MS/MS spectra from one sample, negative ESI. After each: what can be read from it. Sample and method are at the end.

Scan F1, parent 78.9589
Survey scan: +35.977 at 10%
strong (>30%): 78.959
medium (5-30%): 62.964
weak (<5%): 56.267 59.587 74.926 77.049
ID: Ion formula O3P-; adduct and structure open. May be an in-source fragment. RT 1.5 min. Collision energy 35.

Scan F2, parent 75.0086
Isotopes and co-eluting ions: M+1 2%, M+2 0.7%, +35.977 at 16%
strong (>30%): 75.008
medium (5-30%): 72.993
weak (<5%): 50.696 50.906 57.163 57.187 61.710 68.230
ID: Ion formula C2H3O3-; adduct and structure open. This scan alone may not settle the call. RT 1.5 min. Collision energy 35.

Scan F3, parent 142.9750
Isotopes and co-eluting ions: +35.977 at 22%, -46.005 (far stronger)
strong (>30%): 78.959 [O3P-] 96.969 [H2O4P-]
ID: Tentative composition CH4O6P-. (p = 0.87). RT 1.5 min. Collision energy 35.

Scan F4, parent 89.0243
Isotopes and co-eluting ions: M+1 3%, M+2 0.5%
strong (>30%): 89.024 [C3H5O3- (precursor)]
weak (<5%): 71.014 [C3H3O2-] 87.008
ID: Tentatively Lactic acid, CC(O)C(=O)O (C3H6O3, [M-H]-). This scan alone may not settle the call. (p = 0.67). RT 1.5 min. Collision energy 35.
Possible structures for C3H6O3 [M-H]- (probability): Lactic acid, CC(O)C(=O)O (67%); Dihydroxyacetone, O=C(CO)CO (7%); none of these (26%)

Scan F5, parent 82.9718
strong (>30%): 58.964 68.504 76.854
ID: Likely inorganic or metal-containing ion. This scan alone may not settle the call. (p = 0.78). RT 1.5 min. Collision energy 35.

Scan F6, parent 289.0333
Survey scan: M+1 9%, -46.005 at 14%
strong (>30%): 78.959 [O3P-] 96.969 [H2O4P-]
medium (5-30%): 110.024 111.020 152.996 [C3H6O5P-] 243.062
weak (<5%): 58.895 75.956 82.030 87.008 [C3H3O3-] 111.904 124.935 152.035 274.313
ID: Ion formula C7H14O10P-; adduct and structure open. Likely class: Organooxygen compounds. This scan alone may not settle the call. (p = 0.98). RT 1.6 min. Collision energy 35.

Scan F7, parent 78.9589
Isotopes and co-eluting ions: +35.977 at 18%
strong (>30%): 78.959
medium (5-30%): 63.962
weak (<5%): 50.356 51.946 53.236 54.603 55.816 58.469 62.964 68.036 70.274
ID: Ion formula O3P-; adduct and structure open. May be an in-source fragment. RT 1.6 min. Collision energy 35.

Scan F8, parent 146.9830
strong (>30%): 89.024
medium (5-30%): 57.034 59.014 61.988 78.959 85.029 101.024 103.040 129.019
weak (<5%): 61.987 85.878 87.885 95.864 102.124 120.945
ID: No formula scored well. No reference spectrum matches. The spectrum may be mixed. RT 1.6 min. Collision energy 35.

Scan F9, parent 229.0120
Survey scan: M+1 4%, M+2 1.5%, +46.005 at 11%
strong (>30%): 78.959 [O3P-] 96.969 [H2O4P-]
medium (5-30%): 138.980 [C2H4O5P-]
weak (<5%): 116.928 211.001
ID: Tentatively Ribose-5-phosphate, O=CC(O)C(O)C(O)COP(=O)(O)O (C5H11O8P, [M-H]-). (p = 0.58). RT 1.6 min. Collision energy 35.
Possible structures for C5H11O8P [M-H]- (probability): Ribose-5-phosphate, O=CC(O)C(O)C(O)COP(=O)(O)O (58%); Ribose 5-phosphate, O=P(O)(O)OCC1OC(O)C(O)C1O (8%); none of these (34%)

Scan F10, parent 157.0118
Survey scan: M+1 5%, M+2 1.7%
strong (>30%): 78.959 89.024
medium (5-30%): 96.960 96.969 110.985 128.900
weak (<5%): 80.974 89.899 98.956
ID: Ion formula C4H6NaO5-; adduct and structure open. This ion alone may not settle the call. Some main peaks are unassigned, so the spectrum may be mixed. RT 1.6 min. Collision energy 35.

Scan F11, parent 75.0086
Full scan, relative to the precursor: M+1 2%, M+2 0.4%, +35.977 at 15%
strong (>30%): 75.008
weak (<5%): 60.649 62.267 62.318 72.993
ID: Ion formula C2H3O3-; adduct and structure open. This scan alone may not settle the call. RT 1.6 min. Collision energy 35.

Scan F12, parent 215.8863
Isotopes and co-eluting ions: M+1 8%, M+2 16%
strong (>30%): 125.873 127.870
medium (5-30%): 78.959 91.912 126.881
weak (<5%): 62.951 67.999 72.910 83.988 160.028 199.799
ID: Likely inorganic or metal-containing ion. (p = 0.80). RT 1.6 min. Collision energy 35.

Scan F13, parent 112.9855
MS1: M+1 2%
strong (>30%): 68.995 [CF3-]
medium (5-30%): 69.034 107.139
weak (<5%): 61.906
ID: Likely Trifluoroacetic acid, O=C(O)C(F)(F)F (C2HF3O2, [M-H]-). Likely class: Carboxylic acids and derivatives. (p = 0.80). RT 1.6 min. Collision energy 35.
Possible structures for C2HF3O2 [M-H]- (probability): Trifluoroacetic acid, O=C(O)C(F)(F)F (80%); none of these (20%)

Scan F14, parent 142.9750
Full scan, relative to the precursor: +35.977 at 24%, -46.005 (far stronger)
strong (>30%): 78.959 [O3P-] 96.969 [H2O4P-]
weak (<5%): 75.009
ID: Tentative composition CH4O6P-. (p = 0.87). RT 1.6 min. Collision energy 35.

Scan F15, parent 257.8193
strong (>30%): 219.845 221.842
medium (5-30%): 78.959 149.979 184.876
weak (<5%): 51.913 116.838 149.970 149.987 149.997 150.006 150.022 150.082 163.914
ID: Likely inorganic or metal-containing ion. (p = 0.80). RT 1.6 min. Collision energy 35.

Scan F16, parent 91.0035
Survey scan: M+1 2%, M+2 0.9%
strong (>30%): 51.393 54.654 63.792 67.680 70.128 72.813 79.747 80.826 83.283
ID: Ion formula C2H3O4-; adduct and structure open. This scan alone may not settle the call. Some main peaks are unassigned, so the spectrum may be mixed. RT 1.6 min. Collision energy 35.

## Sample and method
Source: Homo sapiens
Acquired on: Thermo Fusion Tribrid Orbitrap
Study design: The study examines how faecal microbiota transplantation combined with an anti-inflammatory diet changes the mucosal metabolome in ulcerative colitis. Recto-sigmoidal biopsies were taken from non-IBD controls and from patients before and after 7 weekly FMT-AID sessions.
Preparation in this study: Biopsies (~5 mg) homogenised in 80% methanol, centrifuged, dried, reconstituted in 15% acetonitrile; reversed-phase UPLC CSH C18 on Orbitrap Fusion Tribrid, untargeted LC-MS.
Material: colon biopsy
Clinical group: non-IBD control
Treatment: none (non-IBD control)
Sample metadata: sample source: Biopsy
Title: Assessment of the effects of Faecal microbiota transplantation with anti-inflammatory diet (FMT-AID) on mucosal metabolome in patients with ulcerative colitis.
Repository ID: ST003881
